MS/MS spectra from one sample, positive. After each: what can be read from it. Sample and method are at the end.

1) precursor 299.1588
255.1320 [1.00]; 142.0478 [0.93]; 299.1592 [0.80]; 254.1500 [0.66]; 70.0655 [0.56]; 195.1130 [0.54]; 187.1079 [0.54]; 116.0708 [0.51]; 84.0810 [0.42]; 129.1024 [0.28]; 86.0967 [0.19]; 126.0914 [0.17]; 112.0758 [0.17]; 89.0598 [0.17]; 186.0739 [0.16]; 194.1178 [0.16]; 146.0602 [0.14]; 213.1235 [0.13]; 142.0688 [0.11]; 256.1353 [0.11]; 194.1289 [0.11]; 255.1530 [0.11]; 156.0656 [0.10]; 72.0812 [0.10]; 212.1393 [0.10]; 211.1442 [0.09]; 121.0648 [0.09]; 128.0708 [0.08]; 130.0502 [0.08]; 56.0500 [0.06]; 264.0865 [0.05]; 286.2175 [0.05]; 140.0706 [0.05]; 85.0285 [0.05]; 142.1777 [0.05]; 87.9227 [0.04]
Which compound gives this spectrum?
Ion C12H24N2NaO5+, likely [M+Na]+ of C12H24N2O5; structure open. Another ion of the same compound would help confirm this. It comes off at 49 s.
Peaks: m/z 56.0500 C3H6N+; m/z 70.0655 C4H8N+; m/z 72.0812 C4H10N+; m/z 84.0810 C5H10N+; m/z 85.0285 C4H5O2+; m/z 86.0967 C5H12N+; m/z 89.0598 C4H9O2+; m/z 112.0758 C6H10NO+ (loss of C6H14NNaO4); m/z 116.0708 C5H10NO2+ (loss of C7H14NNaO3); m/z 121.0648 C8H9O+ (loss of C4H15N2NaO4); m/z 126.0914 C7H12NO+ (loss of C5H12NNaO4); m/z 128.0708 C6H10NO2+ (loss of C6H14NNaO3); m/z 129.1024 C6H13N2O+ (loss of C6H11NaO4); m/z 130.0502 C5H8NO3+ (loss of C7H16NNaO2); m/z 140.0706 C7H10NO2+ (loss of C5H14NNaO3); m/z 142.0478 C4H9NNaO3+ (loss of C8H15NO2); m/z 146.0602 C9H8NO+ (loss of C3H16NNaO4); m/z 156.0656 C7H10NO3+ (loss of C5H14NNaO2); m/z 186.0739 C6H13NNaO4+ (loss of C6H11NO); m/z 187.1079 C8H15N2O3+ (loss of C4H9NaO2); m/z 194.1178 C11H16NO2+ (loss of CH8NNaO3); m/z 195.1130 C10H15N2O2+ (loss of C2H9NaO3); m/z 211.1442 C11H19N2O2+ (loss of CH5NaO3); m/z 213.1235 C10H17N2O3+ (loss of C2H7NaO2); m/z 255.1320 C10H20N2NaO4+ (loss of C2H4O); m/z 299.1592 C12H24N2NaO5+ precursor

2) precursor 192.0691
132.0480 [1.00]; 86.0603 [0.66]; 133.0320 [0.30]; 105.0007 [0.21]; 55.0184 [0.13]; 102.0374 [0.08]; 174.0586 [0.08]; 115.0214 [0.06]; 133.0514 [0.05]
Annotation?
Likely 3-(2-acetamidoethylsulfanyl)propanoic acid, CC(=O)NCCSCCC(=O)O (C7H13NO3S, [M+H]+). Likely class: Carboxylic acids and derivatives. It comes off at 49 s.
Chance of each structure for C7H13NO3S [M+H]+: 3-(2-acetamidoethylsulfanyl)propanoic acid, CC(=O)NCCSCCC(=O)O: 0.73; something else: 0.27
Peaks: m/z 55.0184 C3H3O+ (loss of C4H11NO2S); m/z 86.0603 C4H8NO+ (piece *CCNC(C)=O); m/z 102.0374 C4H8NS+ (loss of C3H6O3); m/z 105.0007 C3H5O2S+ (loss of C4H9NO); m/z 115.0214 C5H7OS+ (loss of C2H7NO2); m/z 132.0480 C5H10NOS+ (piece *CSCCNC(C)=O); m/z 133.0320 C5H9O2S+ (piece *CCSCCC(=O)O); m/z 174.0586 C7H12NO2S+ (loss of H2O)

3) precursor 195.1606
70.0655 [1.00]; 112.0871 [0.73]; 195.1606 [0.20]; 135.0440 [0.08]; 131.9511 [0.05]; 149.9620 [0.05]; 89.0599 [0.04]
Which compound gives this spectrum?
Tentative composition C10H19N4+. It comes off at 49 s.
Peaks: m/z 70.0655 C4H8N+ (loss of C6H11N3); m/z 112.0871 C5H10N3+ (loss of C5H9N); m/z 195.1606 C10H19N4+ precursor

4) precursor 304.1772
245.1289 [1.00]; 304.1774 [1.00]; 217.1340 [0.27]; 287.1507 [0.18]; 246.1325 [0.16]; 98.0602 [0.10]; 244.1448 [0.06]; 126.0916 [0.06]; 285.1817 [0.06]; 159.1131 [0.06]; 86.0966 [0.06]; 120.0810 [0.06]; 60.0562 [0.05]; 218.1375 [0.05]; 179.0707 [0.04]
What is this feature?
Likely N=C(N)NCCCC1NC(=O)C(Cc2ccccc2)NC1=O or a close isomer (C15H21N5O2, [M+H]+). Likely class: Carboxylic acids and derivatives. It comes off at 51 s.
Chance of each structure for C15H21N5O2 [M+H]+: N=C(N)NCCCC1NC(=O)C(Cc2ccccc2)NC1=O: 0.75; something else: 0.25
Peaks: m/z 86.0966 C5H12N+; m/z 98.0602 C5H8NO+; m/z 120.0810 C8H10N+ (loss of C7H12N4O2); m/z 126.0916 C7H12NO+ (loss of C8H10N4O); m/z 159.1131 C7H15N2O2+ (loss of C8H7N3); m/z 217.1340 C13H17N2O+ (loss of C2H5N3O); m/z 244.1448 C14H18N3O+ (loss of CH4N2O); m/z 245.1289 C14H17N2O2+ (loss of CH5N3); m/z 287.1507 C15H19N4O2+ (loss of NH3); m/z 304.1774 C15H22N5O2+ precursor

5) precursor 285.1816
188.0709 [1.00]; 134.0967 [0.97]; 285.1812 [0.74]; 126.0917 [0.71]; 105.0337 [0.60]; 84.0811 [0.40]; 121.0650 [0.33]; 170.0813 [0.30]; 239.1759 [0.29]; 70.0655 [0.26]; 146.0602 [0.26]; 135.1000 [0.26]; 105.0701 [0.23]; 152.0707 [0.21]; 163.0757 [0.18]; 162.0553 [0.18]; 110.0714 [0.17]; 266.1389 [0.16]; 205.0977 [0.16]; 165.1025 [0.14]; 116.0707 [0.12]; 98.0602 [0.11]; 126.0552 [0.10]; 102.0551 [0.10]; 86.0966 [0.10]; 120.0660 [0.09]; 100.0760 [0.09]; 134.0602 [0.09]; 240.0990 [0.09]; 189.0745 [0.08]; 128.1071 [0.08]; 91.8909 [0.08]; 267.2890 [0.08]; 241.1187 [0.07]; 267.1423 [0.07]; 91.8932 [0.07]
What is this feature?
Ion formula C14H25N2O4+; adduct and structure open. It comes off at 51 s.
Peaks: m/z 70.0655 C4H8N+; m/z 84.0811 C5H10N+; m/z 86.0966 C5H12N+ (loss of C9H13NO4); m/z 98.0602 C5H8NO+ (loss of C9H17NO3); m/z 100.0760 C5H10NO+ (loss of C9H15NO3); m/z 102.0551 C4H8NO2+ (loss of C10H17NO2); m/z 105.0337 C7H5O+ (loss of C7H20N2O3); m/z 105.0701 C8H9+ (loss of C6H16N2O4); m/z 116.0707 C5H10NO2+ (loss of C9H15NO2); m/z 120.0660 C4H10NO3+ (loss of C10H15NO); m/z 121.0650 C8H9O+ (loss of C6H16N2O3); m/z 126.0552 C6H8NO2+ (loss of C8H17NO2); m/z 126.0917 C7H12NO+ (loss of C7H13NO3); m/z 128.1071 C7H14NO+ (loss of C7H11NO3); m/z 134.0602 C8H8NO+ (loss of C6H17NO3); m/z 134.0967 C9H12N+ (loss of C5H13NO4); m/z 146.0602 C9H8NO+ (loss of C5H17NO3); m/z 152.0707 C8H10NO2+ (loss of C6H15NO2); m/z 165.1025 C9H13N2O+ (loss of C5H12O3); m/z 170.0813 C8H12NO3+ (loss of C6H13NO); m/z 205.0977 C11H13N2O2+ (loss of C3H12O2); m/z 239.1759 C13H23N2O2+ (loss of CH2O2); m/z 241.1187 C11H17N2O4+ (loss of C3H8); m/z 285.1812 C14H25N2O4+ precursor

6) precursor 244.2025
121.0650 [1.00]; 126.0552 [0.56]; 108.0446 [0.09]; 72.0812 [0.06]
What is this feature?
Ion C12H26N3O2+, likely [M+H]+ of C12H25N3O2; structure open. Likely class: Carboxylic acids and derivatives. This scan alone may not settle the call. It comes off at 52 s.
Chance of each structure for C12H25N3O2 [M+H]+: CC(=O)NC(CC(C)C)C(=O)NCCCCN (in silico): 0.10; CCC(C)C(NC(C)=O)C(=O)NCCCCN (in silico): 0.05; something else: 0.85
Peaks: m/z 72.0812 C4H10N+ (loss of C8H16N2O2); m/z 108.0446 C6H6NO+ (loss of C6H20N2O); m/z 121.0650 C8H9O+ (loss of C4H17N3O); m/z 126.0552 C6H8NO2+ (loss of C6H18N2)

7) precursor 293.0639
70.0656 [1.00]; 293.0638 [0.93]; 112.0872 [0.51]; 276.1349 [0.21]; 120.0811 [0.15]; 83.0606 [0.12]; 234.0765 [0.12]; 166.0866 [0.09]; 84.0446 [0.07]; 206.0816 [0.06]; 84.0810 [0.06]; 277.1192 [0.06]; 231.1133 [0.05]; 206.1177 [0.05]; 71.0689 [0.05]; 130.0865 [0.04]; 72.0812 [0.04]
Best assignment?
Small ions: 112.0872 C5H10N3+, 84.0810 C5H10N+, 84.0446 C4H6NO+, 83.0606 C4H7N2+, 70.0656 C4H8N+. Possible markers: 70.0656 (proline immonium). Formula: undetermined. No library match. It comes off at 54 s.

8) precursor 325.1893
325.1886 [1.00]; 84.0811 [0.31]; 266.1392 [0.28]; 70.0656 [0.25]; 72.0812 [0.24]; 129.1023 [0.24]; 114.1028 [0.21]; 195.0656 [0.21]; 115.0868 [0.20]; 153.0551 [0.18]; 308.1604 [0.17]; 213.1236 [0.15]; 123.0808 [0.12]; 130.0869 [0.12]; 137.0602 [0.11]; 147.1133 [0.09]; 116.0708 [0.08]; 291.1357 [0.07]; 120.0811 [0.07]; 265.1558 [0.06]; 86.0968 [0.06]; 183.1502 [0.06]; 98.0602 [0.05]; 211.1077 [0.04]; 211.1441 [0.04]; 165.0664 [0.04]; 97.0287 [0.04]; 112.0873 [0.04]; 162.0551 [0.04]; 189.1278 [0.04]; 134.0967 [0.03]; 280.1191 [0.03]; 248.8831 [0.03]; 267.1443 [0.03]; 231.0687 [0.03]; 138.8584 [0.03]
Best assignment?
Small ions: 147.1133 C6H15N2O2+, 137.0602 C8H9O2+, 134.0967 C9H12N+, 130.0869 C6H12NO2+, 129.1023 C6H13N2O+, 123.0808 C8H11O+, 120.0811 C8H10N+, 116.0708 C5H10NO2+, 115.0868 C5H11N2O+, 114.1028 C5H12N3+, 112.0873 C5H10N3+, 98.0602 C5H8NO+, 97.0287 C5H5O2+, 86.0968 C5H12N+, 84.0811 C5H10N+, 72.0812 C4H10N+, 70.0656 C4H8N+. Possible markers: 120.0811 (phenylalanine immonium), 86.0968 (leucine or isoleucine immonium), 84.0811 (lysine or pipecolate immonium). Ranked ion formulas (unconfirmed): C18H26N2NaO2+, score 0.14. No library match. It comes off at 55 s.

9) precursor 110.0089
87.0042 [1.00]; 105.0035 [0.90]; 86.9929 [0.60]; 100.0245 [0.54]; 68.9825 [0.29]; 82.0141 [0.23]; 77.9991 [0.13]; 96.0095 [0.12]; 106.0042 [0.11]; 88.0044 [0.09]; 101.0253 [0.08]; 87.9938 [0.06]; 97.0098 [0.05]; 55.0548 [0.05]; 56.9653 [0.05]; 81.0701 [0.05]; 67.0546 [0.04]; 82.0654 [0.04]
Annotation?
Probably not a sample metabolite as such: magnesium adduct ion, MgC3H4NO2+. It comes off at 56 s.

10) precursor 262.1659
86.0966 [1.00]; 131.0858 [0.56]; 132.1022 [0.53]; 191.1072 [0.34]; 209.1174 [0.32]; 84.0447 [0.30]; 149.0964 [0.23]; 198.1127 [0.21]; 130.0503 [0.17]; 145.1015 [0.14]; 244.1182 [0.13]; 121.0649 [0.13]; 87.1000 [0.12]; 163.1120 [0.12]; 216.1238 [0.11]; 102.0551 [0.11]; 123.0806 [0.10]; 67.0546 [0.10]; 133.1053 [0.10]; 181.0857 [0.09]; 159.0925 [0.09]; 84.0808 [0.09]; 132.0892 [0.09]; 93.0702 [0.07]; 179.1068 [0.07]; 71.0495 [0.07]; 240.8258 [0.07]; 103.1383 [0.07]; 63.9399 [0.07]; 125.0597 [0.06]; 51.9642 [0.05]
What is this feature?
Tentative composition C12H24NO5+. This scan alone may not settle the call. It comes off at 57 s.
Peaks: m/z 67.0546 C5H7+ (loss of C7H17NO5); m/z 71.0495 C4H7O+ (loss of C8H17NO4); m/z 84.0447 C4H6NO+ (loss of C8H18O4); m/z 84.0808 C5H10N+ (loss of C7H14O5); m/z 86.0966 C5H12N+ (loss of C7H12O5); m/z 93.0702 C7H9+ (loss of C5H15NO5); m/z 102.0551 C4H8NO2+ (loss of C8H16O3); m/z 121.0649 C8H9O+ (loss of C4H15NO4); m/z 123.0806 C8H11O+ (loss of C4H13NO4); m/z 125.0597 C7H9O2+ (loss of C5H15NO3); m/z 130.0503 C5H8NO3+ (loss of C7H16O2); m/z 131.0858 C10H11+ (loss of C2H13NO5); m/z 132.1022 C6H14NO2+ (loss of C6H10O3); m/z 145.1015 C11H13+ (loss of CH11NO5); m/z 149.0964 C10H13O+ (loss of C2H11NO4); m/z 163.1120 C11H15O+ (loss of CH9NO4); m/z 179.1068 C11H15O2+ (loss of CH9NO3); m/z 181.0857 C10H13O3+ (loss of C2H11NO2); m/z 191.1072 C12H15O2+ (loss of H9NO3); m/z 198.1127 C10H16NO3+ (loss of C2H8O2); m/z 209.1174 C12H17O3+ (loss of 2 H2O + NH3); m/z 216.1238 C10H18NO4+ (loss of C2H6O)

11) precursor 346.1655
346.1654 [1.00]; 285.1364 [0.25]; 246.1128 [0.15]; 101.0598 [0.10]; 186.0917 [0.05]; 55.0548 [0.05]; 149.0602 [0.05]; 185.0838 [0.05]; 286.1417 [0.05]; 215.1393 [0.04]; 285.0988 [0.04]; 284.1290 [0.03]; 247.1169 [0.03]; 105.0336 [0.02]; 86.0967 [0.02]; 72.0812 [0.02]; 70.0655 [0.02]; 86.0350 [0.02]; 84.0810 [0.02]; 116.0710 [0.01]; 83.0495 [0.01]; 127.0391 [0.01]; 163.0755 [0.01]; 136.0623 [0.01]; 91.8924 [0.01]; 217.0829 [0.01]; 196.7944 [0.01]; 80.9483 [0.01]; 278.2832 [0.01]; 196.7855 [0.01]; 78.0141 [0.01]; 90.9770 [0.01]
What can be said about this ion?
Tentative composition C19H24NO5+. This scan alone may not settle the call. It comes off at 57 s.
Peaks: m/z 55.0548 C4H7+; m/z 70.0655 C4H8N+; m/z 72.0812 C4H10N+; m/z 83.0495 C5H7O+; m/z 84.0810 C5H10N+; m/z 86.0967 C5H12N+; m/z 101.0598 C5H9O2+; m/z 105.0336 C7H5O+; m/z 116.0710 C5H10NO2+; m/z 127.0391 C6H7O3+; m/z 149.0602 C9H9O2+ (loss of C10H15NO3); m/z 163.0755 C10H11O2+ (loss of C9H13NO3); m/z 185.0838 C12H11NO+•; m/z 186.0917 C12H12NO+ (loss of C7H12O4); m/z 246.1128 C14H16NO3+ (loss of C5H8O2); m/z 284.1290 C17H18NO3+ (loss of C2H6O2); m/z 285.1364 C17H19NO3+•; m/z 346.1654 C19H24NO5+ precursor

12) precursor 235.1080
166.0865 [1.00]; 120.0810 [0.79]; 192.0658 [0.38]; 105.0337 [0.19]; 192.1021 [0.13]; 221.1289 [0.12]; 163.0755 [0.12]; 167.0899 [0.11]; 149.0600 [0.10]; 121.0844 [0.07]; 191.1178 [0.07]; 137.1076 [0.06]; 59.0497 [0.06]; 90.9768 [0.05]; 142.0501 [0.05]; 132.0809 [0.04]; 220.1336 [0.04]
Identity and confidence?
Tentative composition C12H15N2O3+. It comes off at 58 s.
Peaks: m/z 59.0497 C3H7O+ (loss of C9H8N2O2); m/z 105.0337 C7H5O+ (loss of C5H10N2O2); m/z 120.0810 C8H10N+ (loss of C4H5NO3); m/z 132.0809 C9H10N+ (loss of C3H5NO3); m/z 137.1076 C8H13N2+ (loss of C4H2O3); m/z 142.0501 C6H8NO3+ (loss of C6H7N); m/z 149.0600 C9H9O2+ (loss of C3H6N2O); m/z 163.0755 C10H11O2+ (loss of C2H4N2O); m/z 166.0865 C9H12NO2+ (loss of C3H3NO); m/z 191.1178 C11H15N2O+ (loss of CO2); m/z 192.0658 C10H10NO3+ (loss of C2H5N); m/z 192.1021 C11H14NO2+ (loss of HNCO)

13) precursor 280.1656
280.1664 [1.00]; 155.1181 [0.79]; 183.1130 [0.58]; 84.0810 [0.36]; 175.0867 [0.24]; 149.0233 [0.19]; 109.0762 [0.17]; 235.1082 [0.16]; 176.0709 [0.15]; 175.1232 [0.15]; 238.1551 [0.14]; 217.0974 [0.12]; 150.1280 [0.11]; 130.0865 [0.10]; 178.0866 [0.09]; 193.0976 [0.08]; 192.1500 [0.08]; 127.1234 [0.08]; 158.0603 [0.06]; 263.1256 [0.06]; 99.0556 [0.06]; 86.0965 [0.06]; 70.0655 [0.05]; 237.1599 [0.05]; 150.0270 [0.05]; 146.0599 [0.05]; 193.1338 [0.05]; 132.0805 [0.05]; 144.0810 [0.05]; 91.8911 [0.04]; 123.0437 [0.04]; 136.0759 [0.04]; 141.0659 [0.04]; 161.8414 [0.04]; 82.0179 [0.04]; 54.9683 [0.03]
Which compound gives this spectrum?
Tentative composition C14H22N3O3+. This scan alone may not settle the call. It comes off at 59 s.
Peaks: m/z 70.0655 C4H8N+; m/z 84.0810 C5H10N+ (loss of C9H12N2O3); m/z 86.0965 C5H12N+ (loss of C9H10N2O3); m/z 99.0556 C4H7N2O+ (loss of C10H15NO2); m/z 109.0762 C6H9N2+ (loss of C8H13NO3); m/z 123.0437 C7H7O2+ (loss of C7H15N3O); m/z 127.1234 C7H15N2+ (loss of C7H7NO3); m/z 130.0865 C6H12NO2+ (loss of C8H10N2O); m/z 132.0805 C9H10N+ (loss of C5H12N2O3); m/z 136.0759 C8H10NO+ (loss of C6H12N2O2); m/z 141.0659 C6H9N2O2+ (loss of C8H13NO); m/z 144.0810 C10H10N+ (loss of C4H12N2O3); m/z 146.0599 C9H8NO+ (loss of C5H14N2O2); m/z 149.0233 C8H5O3+ (loss of C6H17N3); m/z 150.1280 C10H16N+ (loss of C4H6N2O3); m/z 155.1181 C8H15N2O+ (loss of C6H7NO2); m/z 175.0867 C10H11N2O+ (loss of C4H11NO2); m/z 175.1232 C11H15N2+ (loss of C3H7NO3); m/z 176.0709 C10H10NO2+ (loss of C4H12N2O); m/z 178.0866 C10H12NO2+ (loss of C4H10N2O); m/z 183.1130 C9H15N2O2+ (loss of C5H7NO); m/z 192.1500 C11H18N3+ (loss of C3H4O3); m/z 193.0976 C10H13N2O2+ (loss of C4H9NO); m/z 193.1338 C11H17N2O+ (loss of C3H5NO2); m/z 217.0974 C12H13N2O2+ (loss of C2H9NO); m/z 235.1082 C12H15N2O3+ (loss of C2H7N); m/z 237.1599 C13H21N2O2+ (loss of HNCO); m/z 238.1551 C12H20N3O2+ (loss of C2H2O); m/z 280.1664 C14H22N3O3+ precursor

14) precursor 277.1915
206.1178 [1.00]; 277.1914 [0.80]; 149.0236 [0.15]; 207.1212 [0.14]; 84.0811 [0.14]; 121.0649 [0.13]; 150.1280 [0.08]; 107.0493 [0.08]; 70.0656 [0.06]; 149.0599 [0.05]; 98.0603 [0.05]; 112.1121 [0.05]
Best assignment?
Ion C16H25N2O2+, likely [M+H]+ of C16H24N2O2; structure open. It comes off at 60 s.
Peaks: m/z 70.0656 C4H8N+; m/z 84.0811 C5H10N+ (loss of C11H15NO2); m/z 98.0603 C5H8NO+ (loss of C11H17NO); m/z 107.0493 C7H7O+ (loss of C9H18N2O); m/z 112.1121 C7H14N+ (loss of C9H11NO2); m/z 121.0649 C8H9O+ (loss of C8H16N2O); m/z 149.0599 C9H9O2+ (loss of C7H16N2); m/z 150.1280 C10H16N+ (loss of C6H9NO2); m/z 206.1178 C12H16NO2+ (loss of C4H9N); m/z 277.1914 C16H25N2O2+ precursor

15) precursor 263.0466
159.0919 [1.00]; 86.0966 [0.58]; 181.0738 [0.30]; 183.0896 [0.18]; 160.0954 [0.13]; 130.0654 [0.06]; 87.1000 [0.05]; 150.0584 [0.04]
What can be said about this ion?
Ion C10H12N2NaO3S+, likely [M+Na]+ of C10H12N2O3S; structure open. It comes off at 61 s.
Peaks: m/z 130.0654 C9H8N+ (loss of CH4NNaO3S); m/z 159.0919 C10H11N2+ (loss of HNaO3S); m/z 181.0738 C10H10N2Na+ (loss of H2O3S); m/z 183.0896 C10H12N2Na+ (loss of SO3)

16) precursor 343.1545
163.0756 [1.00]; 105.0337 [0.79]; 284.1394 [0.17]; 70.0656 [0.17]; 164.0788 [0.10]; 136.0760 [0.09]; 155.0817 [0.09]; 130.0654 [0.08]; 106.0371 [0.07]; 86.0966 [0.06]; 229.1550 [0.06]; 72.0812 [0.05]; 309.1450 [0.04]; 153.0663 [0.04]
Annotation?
Small ions: 155.0817 C7H11N2O2+, 136.0760 C8H10NO+, 130.0654 C9H8N+, 86.0966 C5H12N+, 72.0812 C4H10N+, 70.0656 C4H8N+. Possible markers: 70.0656 (proline immonium). Formula: undetermined. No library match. It comes off at 61 s.

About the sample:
Organism: Mus musculus
Instrument: Q Exactive
Method: C18 positive mode DDA Q Exactive
Material: feces
Dataset: Maternal Infant Mouse Antibiotics
Tags: antibiotics, milk
